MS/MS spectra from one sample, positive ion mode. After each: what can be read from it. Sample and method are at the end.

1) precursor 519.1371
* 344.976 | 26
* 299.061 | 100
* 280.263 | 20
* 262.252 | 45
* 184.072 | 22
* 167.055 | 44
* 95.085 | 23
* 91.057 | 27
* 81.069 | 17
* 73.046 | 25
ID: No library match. No confident formula. Small ions: 95.085 C7H11+, 81.069 C6H9+. Retention 16.4 min.

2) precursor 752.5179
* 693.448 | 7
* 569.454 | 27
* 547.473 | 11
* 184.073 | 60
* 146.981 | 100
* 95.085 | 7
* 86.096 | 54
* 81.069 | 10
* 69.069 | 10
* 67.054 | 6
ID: Ion C40H76NNaO8P+, likely [M+Na]+ of C40H76NO8P; structure open. Estimated probability 0.88. Retention 16.4 min.
Peak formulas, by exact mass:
569.454 = C37H61O4+
547.473 = C38H61NO+•
146.981 = C2H5NaO4P+
95.085 = C7H11+
86.096 = C5H12N+
81.069 = C6H9+
69.069 = C5H9+
67.054 = C5H7+

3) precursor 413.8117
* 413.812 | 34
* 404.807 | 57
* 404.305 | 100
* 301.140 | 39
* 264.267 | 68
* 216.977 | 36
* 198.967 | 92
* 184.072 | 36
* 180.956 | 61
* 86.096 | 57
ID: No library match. No confident formula. Small ions: 86.096 C5H12N+. Retention 16.4 min.

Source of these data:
Organism: Homo sapiens
Acquired on: Orbitrap Fusion Lumos
Study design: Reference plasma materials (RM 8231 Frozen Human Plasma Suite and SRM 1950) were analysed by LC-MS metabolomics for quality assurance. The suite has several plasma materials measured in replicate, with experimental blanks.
Method: C18 HSS T3, positive mode
Material: plasma (NIST SRM 1950)
Extract: cold ethanol protein precipitation
Dataset: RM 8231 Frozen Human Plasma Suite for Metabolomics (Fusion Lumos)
